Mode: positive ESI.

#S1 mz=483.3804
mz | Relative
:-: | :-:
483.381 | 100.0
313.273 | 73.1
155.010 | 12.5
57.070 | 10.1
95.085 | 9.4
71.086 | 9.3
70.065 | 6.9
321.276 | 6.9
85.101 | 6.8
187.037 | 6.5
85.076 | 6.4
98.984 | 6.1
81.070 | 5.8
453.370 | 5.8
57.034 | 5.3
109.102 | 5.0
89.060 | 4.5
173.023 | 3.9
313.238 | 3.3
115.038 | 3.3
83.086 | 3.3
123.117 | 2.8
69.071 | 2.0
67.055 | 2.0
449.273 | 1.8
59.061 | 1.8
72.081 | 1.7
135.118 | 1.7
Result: Ion formula probably C30H52NaO3+. The call may need more than this one scan. (p = 0.51). Observed at 5.7 min.

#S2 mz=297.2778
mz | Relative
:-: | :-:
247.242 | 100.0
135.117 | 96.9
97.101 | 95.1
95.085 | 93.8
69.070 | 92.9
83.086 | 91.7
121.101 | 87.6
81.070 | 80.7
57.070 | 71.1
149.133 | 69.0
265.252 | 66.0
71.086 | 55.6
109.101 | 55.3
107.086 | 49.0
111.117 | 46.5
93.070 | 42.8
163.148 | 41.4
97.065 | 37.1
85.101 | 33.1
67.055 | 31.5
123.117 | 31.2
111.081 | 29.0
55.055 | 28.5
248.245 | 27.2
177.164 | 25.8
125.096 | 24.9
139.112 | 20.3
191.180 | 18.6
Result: C19H37O2+; most likely C19H36O2 as [M+H]+. No structure assigned. (p = 0.82). Observed at 5.8 min.

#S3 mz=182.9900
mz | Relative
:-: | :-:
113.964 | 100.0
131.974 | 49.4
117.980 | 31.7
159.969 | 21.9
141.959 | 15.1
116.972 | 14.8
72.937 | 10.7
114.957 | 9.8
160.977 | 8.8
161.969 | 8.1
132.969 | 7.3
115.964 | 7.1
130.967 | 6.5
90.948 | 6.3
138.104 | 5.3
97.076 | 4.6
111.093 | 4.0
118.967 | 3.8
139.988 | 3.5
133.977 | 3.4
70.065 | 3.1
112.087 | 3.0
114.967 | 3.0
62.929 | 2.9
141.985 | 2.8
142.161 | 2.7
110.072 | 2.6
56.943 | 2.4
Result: Likely inorganic or metal-containing ion. (p = 0.80). Observed at 5.8 min.

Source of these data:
Source: Mus musculus
Acquired on: Q Exactive
Medium: high-fat diet
Method: RPLC positive mode Q Exactive
Material: feces
Treatment: air (control)
Health: healthy
Time: age 10 weeks
Genotype: Ldlr knockout
Study: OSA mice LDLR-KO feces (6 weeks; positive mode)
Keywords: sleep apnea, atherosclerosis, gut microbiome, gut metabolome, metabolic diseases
